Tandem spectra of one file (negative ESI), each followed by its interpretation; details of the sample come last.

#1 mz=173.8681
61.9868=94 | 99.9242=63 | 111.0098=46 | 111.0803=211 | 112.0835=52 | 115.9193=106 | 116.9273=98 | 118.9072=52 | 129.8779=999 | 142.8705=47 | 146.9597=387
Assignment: Reads as inorganic or metal-containing ion. Estimated probability 0.80. RT = 1555 s Collision energy 21.5.

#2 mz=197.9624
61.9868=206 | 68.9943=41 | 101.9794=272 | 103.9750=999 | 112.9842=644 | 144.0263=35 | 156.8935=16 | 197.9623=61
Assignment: Reads as inorganic or metal-containing ion. Estimated probability 0.80. RT = 1556 s Collision energy 21.5.

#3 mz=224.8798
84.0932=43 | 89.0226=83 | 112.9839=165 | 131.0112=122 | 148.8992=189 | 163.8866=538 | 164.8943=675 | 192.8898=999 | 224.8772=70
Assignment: Reads as inorganic or metal-containing ion. Estimated probability 0.80. RT = 1556 s Collision energy 21.5.

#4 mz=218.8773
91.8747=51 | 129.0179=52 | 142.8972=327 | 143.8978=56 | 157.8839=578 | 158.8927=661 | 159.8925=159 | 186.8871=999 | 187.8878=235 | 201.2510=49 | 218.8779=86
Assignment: Reads as inorganic or metal-containing ion. Estimated probability 0.80. RT = 1556 s Collision energy 21.5.

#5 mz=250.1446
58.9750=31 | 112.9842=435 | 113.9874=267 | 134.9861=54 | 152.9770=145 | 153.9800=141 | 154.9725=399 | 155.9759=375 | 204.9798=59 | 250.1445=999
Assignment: Reads as inorganic or metal-containing ion. Estimated probability 0.80. The spectrum may be mixed. RT = 1557 s Collision energy 21.5.

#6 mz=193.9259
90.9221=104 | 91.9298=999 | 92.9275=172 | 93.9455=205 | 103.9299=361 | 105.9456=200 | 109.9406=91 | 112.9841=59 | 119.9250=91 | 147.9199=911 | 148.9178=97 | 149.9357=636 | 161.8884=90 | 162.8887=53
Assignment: Reads as inorganic or metal-containing ion. Estimated probability 0.80. RT = 1557 s Collision energy 21.5.

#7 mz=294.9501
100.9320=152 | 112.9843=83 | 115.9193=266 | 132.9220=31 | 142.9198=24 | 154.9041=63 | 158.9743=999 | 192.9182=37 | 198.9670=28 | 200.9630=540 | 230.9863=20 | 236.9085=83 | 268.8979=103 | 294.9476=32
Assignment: Reads as inorganic or metal-containing ion. Estimated probability 0.80. RT = 1557 s Collision energy 21.5.

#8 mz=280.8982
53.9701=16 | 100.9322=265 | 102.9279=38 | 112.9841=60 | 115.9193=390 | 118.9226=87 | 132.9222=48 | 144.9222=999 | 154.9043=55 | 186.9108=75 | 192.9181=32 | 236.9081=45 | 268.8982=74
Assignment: Reads as inorganic or metal-containing ion. Estimated probability 0.80. RT = 1557 s Collision energy 21.5.

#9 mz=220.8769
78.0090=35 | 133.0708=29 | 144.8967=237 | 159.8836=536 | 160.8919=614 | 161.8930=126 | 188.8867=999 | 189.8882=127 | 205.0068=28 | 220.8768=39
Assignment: Reads as inorganic or metal-containing ion. Estimated probability 0.80. RT = 1557 s Collision energy 21.5.

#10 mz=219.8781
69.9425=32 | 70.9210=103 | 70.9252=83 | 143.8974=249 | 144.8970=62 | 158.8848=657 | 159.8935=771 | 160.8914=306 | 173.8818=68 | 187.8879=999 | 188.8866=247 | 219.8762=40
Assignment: Reads as inorganic or metal-containing ion. Estimated probability 0.80. RT = 1557 s Collision energy 21.5.

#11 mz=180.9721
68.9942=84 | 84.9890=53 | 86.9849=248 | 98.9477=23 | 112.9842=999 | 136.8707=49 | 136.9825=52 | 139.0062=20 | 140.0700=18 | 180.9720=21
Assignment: Reads as inorganic or metal-containing ion. Estimated probability 0.80. RT = 1558 s Collision energy 21.5.

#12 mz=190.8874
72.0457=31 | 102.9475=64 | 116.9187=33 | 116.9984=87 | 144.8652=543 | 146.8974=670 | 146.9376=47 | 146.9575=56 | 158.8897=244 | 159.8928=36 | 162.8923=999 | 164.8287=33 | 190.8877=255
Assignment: Reads as inorganic or metal-containing ion. Estimated probability 0.80. The spectrum may be mixed. RT = 1558 s Collision energy 21.5.

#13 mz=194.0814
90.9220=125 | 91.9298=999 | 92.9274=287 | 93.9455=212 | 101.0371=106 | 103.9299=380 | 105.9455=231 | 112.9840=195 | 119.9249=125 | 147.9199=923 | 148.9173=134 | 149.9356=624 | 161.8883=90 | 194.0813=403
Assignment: Reads as inorganic or metal-containing ion. Estimated probability 0.80. The spectrum may be mixed. RT = 1559 s Collision energy 21.5.

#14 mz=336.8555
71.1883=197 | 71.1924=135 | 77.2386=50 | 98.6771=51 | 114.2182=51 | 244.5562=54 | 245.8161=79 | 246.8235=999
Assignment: Reads as inorganic or metal-containing ion. A better scan would help confirm this. Estimated probability 0.78. RT = 1559 s Collision energy 21.5.

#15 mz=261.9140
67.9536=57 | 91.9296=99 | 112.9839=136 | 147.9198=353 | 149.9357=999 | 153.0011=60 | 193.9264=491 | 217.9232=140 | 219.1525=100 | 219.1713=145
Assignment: Reads as inorganic or metal-containing ion. Estimated probability 0.80. RT = 1559 s Collision energy 21.5.

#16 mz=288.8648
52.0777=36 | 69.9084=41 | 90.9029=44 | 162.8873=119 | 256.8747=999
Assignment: Reads as inorganic or metal-containing ion. A better scan would help confirm this. Estimated probability 0.78. RT = 1559 s Collision energy 21.5.

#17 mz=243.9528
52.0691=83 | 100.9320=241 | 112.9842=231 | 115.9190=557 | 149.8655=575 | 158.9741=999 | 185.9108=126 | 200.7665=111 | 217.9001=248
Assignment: Reads as inorganic or metal-containing ion. Estimated probability 0.80. RT = 1560 s Collision energy 21.5.

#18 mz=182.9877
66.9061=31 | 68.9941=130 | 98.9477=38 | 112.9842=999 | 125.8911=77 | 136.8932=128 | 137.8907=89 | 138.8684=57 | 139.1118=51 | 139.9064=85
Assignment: Reads as inorganic or metal-containing ion. Estimated probability 0.80. RT = 1561 s Collision energy 21.5.

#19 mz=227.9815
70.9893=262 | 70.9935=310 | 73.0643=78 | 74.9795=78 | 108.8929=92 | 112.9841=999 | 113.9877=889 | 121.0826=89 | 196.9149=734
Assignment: Reads as inorganic or metal-containing ion. Estimated probability 0.80. RT = 1561 s Collision energy 21.5.

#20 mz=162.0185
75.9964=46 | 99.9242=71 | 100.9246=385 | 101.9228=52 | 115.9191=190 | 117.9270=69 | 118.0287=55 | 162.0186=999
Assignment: Reads as inorganic or metal-containing ion. Estimated probability 0.80. RT = 1561 s Collision energy 21.5.

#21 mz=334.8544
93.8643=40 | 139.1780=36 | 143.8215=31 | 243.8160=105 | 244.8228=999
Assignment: Reads as inorganic or metal-containing ion. Estimated probability 0.65. RT = 1562 s Collision energy 21.5.

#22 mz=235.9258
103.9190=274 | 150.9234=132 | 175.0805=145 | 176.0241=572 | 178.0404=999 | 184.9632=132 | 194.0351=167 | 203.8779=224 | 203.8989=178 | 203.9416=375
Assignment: Reads as inorganic or metal-containing ion. A better scan would help confirm this. Estimated probability 0.78. RT = 1563 s Collision energy 21.5.

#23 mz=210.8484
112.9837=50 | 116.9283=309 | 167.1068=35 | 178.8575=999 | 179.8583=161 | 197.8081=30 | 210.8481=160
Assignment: Reads as inorganic or metal-containing ion. Estimated probability 0.80. The spectrum may be mixed. RT = 1563 s Collision energy 21.5.

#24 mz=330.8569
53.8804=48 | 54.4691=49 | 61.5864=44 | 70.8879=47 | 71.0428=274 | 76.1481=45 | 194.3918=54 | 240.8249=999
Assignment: Reads as inorganic or metal-containing ion. A better scan would help confirm this. Estimated probability 0.78. RT = 1563 s Collision energy 21.5.

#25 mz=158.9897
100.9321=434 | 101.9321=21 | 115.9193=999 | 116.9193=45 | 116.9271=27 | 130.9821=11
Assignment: Reads as inorganic or metal-containing ion. Estimated probability 0.80. The spectrum may be mixed. RT = 1563 s Collision energy 21.5.

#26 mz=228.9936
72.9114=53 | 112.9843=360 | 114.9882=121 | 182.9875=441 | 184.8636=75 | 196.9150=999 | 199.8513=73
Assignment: Best ion formula, uncertain: C4H3F6O4-. Another ion of the same compound would help confirm this. The spectrum may be mixed. RT = 1563 s Collision energy 21.5.

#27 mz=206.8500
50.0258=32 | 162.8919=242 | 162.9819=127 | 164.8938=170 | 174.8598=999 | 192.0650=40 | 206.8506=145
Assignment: Reads as inorganic or metal-containing ion. Estimated probability 0.80. The spectrum may be mixed. RT = 1563 s Collision energy 21.5.

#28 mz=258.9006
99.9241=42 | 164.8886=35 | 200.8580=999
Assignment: Reads as inorganic or metal-containing ion. A better scan would help confirm this. Estimated probability 0.78. RT = 1564 s Collision energy 21.5.

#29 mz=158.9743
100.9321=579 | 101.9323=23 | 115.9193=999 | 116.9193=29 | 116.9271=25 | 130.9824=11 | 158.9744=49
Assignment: Reads as inorganic or metal-containing ion. Estimated probability 0.80. RT = 1564 s Collision energy 21.5.

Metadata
Species: Solanum lycopersicum
Acquired on: Thermo Q Exactive Plus Orbitrap
Extract: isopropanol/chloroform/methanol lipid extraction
Material: roots
Strain: Moneymaker
Treatment: hypoxia (48 h waterlogging)
Method: C30 reversed phase, negative mode
This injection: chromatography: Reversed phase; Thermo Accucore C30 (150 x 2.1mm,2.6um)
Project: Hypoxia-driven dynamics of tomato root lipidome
